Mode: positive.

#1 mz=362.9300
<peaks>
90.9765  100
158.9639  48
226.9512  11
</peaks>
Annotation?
Likely salt cluster ion: C2H9O10SNa6+. Confidence 0.97. Eluted at 11.8 min.

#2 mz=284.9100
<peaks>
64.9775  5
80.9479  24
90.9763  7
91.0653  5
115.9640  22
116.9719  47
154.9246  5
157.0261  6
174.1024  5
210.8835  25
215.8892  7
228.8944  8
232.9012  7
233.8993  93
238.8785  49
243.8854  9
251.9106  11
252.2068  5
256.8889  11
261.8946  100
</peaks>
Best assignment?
Likely inorganic or metal-containing ion. Confidence 0.80. Eluted at 11.9 min.

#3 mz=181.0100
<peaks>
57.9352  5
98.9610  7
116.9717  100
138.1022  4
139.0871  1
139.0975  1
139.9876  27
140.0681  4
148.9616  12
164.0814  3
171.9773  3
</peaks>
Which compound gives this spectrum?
Likely inorganic or metal-containing ion. Confidence 0.80. Eluted at 11.7 min.

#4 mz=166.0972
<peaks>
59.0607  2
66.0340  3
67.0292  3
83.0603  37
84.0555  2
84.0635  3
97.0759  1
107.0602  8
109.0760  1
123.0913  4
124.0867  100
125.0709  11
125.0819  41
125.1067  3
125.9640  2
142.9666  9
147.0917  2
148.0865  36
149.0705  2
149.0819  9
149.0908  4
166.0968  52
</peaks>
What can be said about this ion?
Ion C8H12N3O+, likely [M+H]+ of C8H11N3O; structure open. Confidence 0.87. Eluted at 11.8 min.
Chance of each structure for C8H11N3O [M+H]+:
- N-(2,5-dimethylpyrimidin-4-yl)acetamide, CC(=O)Nc1nc(C)ncc1C (in silico): 9%
- CC(=O)Nc1cnc(C)nc1C (in silico): 4%
- CC(=O)Nc1nc(C)cnc1C (in silico): 4%
- something else: 83%
Annotated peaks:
- 166.0968 precursor
- 148.0865 C8H10N3+ (H2O lost)
- 125.0709 C6H9N2O+ (C2H3N lost)
- 124.0867 C6H10N3+ (C2H2O lost)
- 107.0602 C6H7N2+ (C2H5NO lost)
- 83.0603 C4H7N2+ (C4H5NO lost)

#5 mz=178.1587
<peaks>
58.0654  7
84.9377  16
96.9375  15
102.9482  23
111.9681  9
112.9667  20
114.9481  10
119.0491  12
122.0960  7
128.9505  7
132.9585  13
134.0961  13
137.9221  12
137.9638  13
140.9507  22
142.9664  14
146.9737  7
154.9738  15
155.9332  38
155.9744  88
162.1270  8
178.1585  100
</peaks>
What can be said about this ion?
Likely inorganic or metal-containing ion. Confidence 0.80. Eluted at 11.9 min.

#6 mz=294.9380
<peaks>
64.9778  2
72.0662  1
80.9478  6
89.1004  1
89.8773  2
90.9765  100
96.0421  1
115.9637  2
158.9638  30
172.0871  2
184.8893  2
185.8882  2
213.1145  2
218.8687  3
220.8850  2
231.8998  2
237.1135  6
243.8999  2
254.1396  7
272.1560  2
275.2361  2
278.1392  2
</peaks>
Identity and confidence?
Likely inorganic or metal-containing ion. Confidence 0.80. Eluted at 11.8 min.

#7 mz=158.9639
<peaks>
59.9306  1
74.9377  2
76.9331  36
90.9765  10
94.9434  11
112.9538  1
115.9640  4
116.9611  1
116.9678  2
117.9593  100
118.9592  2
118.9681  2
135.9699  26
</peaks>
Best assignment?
Likely inorganic or metal-containing ion. Confidence 0.80. Eluted at 11.9 min.

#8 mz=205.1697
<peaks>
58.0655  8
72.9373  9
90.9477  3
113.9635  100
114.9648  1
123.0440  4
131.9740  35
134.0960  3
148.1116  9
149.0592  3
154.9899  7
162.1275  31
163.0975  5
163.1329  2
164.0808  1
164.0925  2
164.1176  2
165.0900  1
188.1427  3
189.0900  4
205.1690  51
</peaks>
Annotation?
Ion formula C13H21N2+; adduct and structure open. A better scan would help confirm this. Some main peaks are unassigned, so the spectrum may be mixed. Eluted at 11.8 min.

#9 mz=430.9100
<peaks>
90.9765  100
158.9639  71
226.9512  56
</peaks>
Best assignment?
Likely inorganic or metal-containing ion. Confidence 0.80. Eluted at 11.8 min.

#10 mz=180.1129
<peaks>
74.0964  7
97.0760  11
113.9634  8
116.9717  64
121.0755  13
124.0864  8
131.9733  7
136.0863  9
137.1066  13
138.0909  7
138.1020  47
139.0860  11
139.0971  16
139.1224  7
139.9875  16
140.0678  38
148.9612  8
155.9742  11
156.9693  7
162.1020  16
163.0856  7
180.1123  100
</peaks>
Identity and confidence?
Best ion formula, uncertain: C9H14N3O+. Eluted at 11.8 min.

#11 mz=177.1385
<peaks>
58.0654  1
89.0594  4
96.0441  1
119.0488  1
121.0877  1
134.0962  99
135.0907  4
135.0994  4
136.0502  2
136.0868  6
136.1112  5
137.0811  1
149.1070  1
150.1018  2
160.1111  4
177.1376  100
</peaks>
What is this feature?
Ion C11H17N2+, likely [M+H]+ of C11H16N2; structure open. Confidence 0.88. Eluted at 11.7 min.
Chance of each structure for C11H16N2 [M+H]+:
- 1-(3-Methylphenyl)piperazine, Cc1cccc(N2CCNCC2)c1: 20%
- 1-(4-methylphenyl)piperazine, Cc1ccc(N2CCNCC2)cc1: 5%
- Ortho-Methylphenylpiperazine, Cc1ccccc1N1CCNCC1: 3%
- 1-methyl-3-phenylpiperazine, CN1CCNC(c2ccccc2)C1: 3%
- something else: 69%
Annotated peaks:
- 177.1376 precursor
- 136.1112 C9H14N+ (C2H3N lost)
- 135.0907 C8H11N2+ (C3H6 lost)
- 134.0962 C9H12N+ (C2H5N lost)

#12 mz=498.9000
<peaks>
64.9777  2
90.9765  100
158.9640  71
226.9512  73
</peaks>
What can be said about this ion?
Likely salt cluster ion: C7H3O10F6Na6+. Confidence 0.96. Eluted at 11.8 min.

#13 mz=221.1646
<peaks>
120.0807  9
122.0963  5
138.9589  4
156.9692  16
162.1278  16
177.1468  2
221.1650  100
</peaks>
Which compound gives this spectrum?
Best ion formula, uncertain: C13H21N2O+. A better scan would help confirm this. Confidence 0.87. Eluted at 11.7 min.
Annotated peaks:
- 221.1650 precursor
- 162.1278 C11H16N+ (C2H5NO lost)
- 122.0963 C8H12N+ (C5H9NO lost)
- 120.0807 C8H10N+ (C5H11NO lost)

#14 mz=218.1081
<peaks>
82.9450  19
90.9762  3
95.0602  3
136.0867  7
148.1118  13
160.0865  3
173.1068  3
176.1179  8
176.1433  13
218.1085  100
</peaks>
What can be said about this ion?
Small ions: 95.0602 C5H7N2+. Eluted at 11.8 min.

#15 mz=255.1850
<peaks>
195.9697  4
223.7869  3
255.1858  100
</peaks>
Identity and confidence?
Best ion formula, uncertain: C17H23N2+. A better scan would help confirm this. Eluted at 11.8 min.

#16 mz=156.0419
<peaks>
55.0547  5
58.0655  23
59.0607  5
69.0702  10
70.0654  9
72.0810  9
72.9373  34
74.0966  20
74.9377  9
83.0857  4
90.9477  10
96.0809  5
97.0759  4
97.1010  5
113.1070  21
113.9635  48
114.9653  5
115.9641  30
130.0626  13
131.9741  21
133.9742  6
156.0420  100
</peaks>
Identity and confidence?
Likely inorganic or metal-containing ion. A better scan would help confirm this. Confidence 0.78. Eluted at 11.8 min.

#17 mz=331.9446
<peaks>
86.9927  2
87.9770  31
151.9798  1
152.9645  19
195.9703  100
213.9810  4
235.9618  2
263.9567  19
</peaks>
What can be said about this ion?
Likely inorganic or metal-containing ion. Confidence 0.80. Eluted at 11.8 min.

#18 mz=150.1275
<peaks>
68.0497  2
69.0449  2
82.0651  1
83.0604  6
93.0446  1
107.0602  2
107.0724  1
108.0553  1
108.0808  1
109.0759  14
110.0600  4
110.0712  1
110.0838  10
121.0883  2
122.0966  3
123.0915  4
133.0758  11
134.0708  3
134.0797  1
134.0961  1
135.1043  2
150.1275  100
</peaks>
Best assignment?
Ion formula C10H16N+; adduct and structure open. Eluted at 11.8 min.

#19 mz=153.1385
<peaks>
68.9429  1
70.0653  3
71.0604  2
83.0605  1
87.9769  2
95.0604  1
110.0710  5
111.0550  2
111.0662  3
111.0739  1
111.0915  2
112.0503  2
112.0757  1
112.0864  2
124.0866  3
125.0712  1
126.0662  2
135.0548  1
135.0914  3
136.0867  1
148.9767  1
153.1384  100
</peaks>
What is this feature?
Ion formula C9H17N2+; adduct and structure open. A better scan would help confirm this. Eluted at 11.7 min.

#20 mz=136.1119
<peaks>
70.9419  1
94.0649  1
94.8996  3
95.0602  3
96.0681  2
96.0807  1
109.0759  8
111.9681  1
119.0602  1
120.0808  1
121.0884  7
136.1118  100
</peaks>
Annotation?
Ion formula C9H14N+; adduct and structure open. Eluted at 11.8 min.

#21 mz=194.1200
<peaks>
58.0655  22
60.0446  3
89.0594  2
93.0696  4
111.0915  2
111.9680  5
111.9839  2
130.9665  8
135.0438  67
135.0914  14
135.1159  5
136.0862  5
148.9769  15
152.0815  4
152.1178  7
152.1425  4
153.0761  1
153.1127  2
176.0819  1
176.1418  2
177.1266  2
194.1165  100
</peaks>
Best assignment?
Small ions: 58.0655 C3H8N+. Eluted at 11.8 min.

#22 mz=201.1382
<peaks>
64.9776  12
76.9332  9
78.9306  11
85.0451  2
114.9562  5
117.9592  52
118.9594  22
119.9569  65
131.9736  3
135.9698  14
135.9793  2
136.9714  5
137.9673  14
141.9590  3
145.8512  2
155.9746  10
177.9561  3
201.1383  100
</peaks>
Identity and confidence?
Likely inorganic or metal-containing ion. Confidence 0.80. Eluted at 11.9 min.

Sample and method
Sample origin: Rattus
Acquired on: Q Exactive
Preparation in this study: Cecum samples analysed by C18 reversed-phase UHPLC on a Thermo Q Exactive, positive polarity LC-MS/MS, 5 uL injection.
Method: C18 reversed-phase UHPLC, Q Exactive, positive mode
Material: cecum
Project: SEED - Rat Cecum
